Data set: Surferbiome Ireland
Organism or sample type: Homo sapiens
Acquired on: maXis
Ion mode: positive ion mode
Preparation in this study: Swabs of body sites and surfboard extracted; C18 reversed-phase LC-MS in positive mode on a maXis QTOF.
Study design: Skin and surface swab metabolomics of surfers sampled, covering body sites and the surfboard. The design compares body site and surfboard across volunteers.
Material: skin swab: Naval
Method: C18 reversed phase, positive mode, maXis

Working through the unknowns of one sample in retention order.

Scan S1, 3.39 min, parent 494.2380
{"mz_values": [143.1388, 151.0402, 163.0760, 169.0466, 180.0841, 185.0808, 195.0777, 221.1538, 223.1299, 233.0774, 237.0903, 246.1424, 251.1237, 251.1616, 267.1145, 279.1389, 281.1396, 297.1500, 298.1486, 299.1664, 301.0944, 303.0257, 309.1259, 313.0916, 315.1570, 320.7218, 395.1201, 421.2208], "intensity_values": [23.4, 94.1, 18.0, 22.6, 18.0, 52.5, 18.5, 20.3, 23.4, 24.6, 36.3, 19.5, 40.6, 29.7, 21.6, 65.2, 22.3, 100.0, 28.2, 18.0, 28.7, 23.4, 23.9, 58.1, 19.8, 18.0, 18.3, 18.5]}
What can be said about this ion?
Best ion formula, uncertain: C25H36NO9+. This scan alone may not settle the call.

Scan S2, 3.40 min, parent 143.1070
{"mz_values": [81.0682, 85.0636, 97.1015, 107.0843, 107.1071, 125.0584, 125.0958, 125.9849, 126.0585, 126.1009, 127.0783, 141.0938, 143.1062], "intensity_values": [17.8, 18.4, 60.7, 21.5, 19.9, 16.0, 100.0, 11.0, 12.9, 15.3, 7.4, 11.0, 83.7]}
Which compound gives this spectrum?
Likely formula C8H14O2 ([M+H]+, ion C8H15O2+). This scan alone may not settle the call.
Structure candidates for C8H14O2 [M+H]+, most likely first: gamma-Octanolactone, CCCCC1CCC(=O)O1 9%; 3,6-Octanedione, CCC(=O)CCC(=O)CC 4%; 6-methylheptane-2,5-dione, CC(=O)CCC(=O)C(C)C 3%; 3-methylheptane-2,6-dione, CC(=O)CCC(C)C(C)=O 3%; 2,5-Octanedione, CCCC(=O)CCC(C)=O 3%; none of these 78%
Peak formulas, by exact mass: 97.1015: C7H13+ (CH2O2 lost); 125.0958: C8H13O+ (H2O lost); 143.1062: precursor

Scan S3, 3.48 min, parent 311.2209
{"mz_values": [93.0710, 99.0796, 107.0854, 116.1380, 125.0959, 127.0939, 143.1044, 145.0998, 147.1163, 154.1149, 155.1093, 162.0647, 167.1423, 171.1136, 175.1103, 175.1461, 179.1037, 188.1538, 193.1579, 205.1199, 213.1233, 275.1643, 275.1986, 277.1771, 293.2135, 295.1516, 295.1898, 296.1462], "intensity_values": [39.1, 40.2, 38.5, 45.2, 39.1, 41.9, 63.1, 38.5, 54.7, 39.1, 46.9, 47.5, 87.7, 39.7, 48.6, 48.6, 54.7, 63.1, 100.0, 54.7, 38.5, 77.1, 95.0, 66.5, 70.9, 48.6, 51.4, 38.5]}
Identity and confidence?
Composition C18H31O4+; not identified further. This scan alone may not settle the call. Some main peaks are unassigned, so the spectrum may be mixed.

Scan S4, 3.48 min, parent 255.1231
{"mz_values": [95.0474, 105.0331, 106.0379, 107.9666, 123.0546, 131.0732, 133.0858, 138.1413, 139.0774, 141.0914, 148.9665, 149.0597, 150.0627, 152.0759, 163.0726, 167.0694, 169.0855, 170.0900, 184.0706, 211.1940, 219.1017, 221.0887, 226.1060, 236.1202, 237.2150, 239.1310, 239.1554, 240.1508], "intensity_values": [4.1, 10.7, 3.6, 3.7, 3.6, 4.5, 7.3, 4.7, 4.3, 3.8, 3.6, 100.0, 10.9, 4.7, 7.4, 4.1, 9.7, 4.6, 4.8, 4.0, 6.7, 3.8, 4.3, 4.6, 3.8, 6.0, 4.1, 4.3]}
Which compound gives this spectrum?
Best ion formula, uncertain: C13H19O5+.
Peak formulas, by exact mass: 105.0331: C7H5O+; 133.0858: C6H13O3+; 149.0597: C9H9O2+; 167.0694: C9H11O3+ (C4H8O2 lost); 169.0855: C9H13O3+ (C4H6O2 lost); 219.1017: C13H15O3+ (2 H2O lost)

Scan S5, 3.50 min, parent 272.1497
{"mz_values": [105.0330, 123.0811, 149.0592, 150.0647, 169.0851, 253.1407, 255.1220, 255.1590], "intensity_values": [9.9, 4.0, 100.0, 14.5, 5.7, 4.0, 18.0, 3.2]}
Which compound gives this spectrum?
[M+NH4]+ of C13H18O5, probably 2-[2-(2-hydroxyethoxy)ethoxy]ethyl benzoate, O=C(OCCOCCOCCO)c1ccccc1. Likely class: Benzene and substituted derivatives.
Structure candidates for C13H18O5 [M+NH4]+, most likely first: 2-[2-(2-hydroxyethoxy)ethoxy]ethyl benzoate, O=C(OCCOCCOCCO)c1ccccc1 71%; none of these 29%
Peak formulas, by exact mass: 105.0330: C7H5O+ benzoyl; 123.0811: C8H11O+; 149.0592: C9H9O2+ (*CCOC(=O)c1ccccc1); 169.0851: C9H13O3+; 255.1220: C13H19O5+ (NH3 lost)

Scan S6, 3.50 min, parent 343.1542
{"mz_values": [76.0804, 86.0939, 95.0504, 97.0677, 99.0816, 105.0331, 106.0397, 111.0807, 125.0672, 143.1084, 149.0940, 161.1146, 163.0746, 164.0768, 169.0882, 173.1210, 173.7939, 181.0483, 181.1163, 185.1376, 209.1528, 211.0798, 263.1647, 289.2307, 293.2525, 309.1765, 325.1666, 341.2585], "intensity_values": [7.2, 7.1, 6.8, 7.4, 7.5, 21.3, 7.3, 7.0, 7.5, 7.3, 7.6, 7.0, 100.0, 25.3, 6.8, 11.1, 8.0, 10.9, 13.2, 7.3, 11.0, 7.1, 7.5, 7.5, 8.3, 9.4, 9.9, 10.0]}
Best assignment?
Likely Di(propylene glycol) dibenzoate, CC(COCC(C)OC(=O)c1ccccc1)OC(=O)c1ccccc1 or a close isomer (C20H22O5, [M+H]+).
Structure candidates for C20H22O5 [M+H]+, most likely first: Di(propylene glycol) dibenzoate, CC(COCC(C)OC(=O)c1ccccc1)OC(=O)c1ccccc1 43%; 3-(3-benzoyloxypropoxy)propyl benzoate, O=C(OCCCOCCCOC(=O)c1ccccc1)c1ccccc1 8%; 2-(2-benzoyloxypropoxy)propyl benzoate, CC(COC(=O)c1ccccc1)OCC(C)OC(=O)c1ccccc1 6%; none of these 43%
Peak formulas, by exact mass: 105.0331: C7H5O+; 111.0807: C7H11O+; 163.0746: C10H11O2+

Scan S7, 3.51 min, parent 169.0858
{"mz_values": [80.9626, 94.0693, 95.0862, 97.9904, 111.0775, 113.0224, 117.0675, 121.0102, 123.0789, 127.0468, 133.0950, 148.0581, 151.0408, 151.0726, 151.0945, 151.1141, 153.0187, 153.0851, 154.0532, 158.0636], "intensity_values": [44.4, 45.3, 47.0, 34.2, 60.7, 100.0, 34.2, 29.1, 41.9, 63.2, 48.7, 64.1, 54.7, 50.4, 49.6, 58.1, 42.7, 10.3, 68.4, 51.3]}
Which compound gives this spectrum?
Best ion formula, uncertain: C9H13O3+. Some main peaks are unassigned, so the spectrum may be mixed.

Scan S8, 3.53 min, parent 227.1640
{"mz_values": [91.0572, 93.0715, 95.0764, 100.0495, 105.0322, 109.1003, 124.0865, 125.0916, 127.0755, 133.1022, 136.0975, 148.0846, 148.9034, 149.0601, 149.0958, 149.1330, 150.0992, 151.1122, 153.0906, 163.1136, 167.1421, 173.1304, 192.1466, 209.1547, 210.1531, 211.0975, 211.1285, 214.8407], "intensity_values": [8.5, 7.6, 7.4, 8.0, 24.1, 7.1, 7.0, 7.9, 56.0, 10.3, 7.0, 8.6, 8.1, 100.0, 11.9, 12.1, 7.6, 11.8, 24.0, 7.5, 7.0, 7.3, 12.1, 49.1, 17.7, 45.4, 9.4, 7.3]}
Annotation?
Best ion formula, uncertain: C13H23O3+. This scan alone may not settle the call.
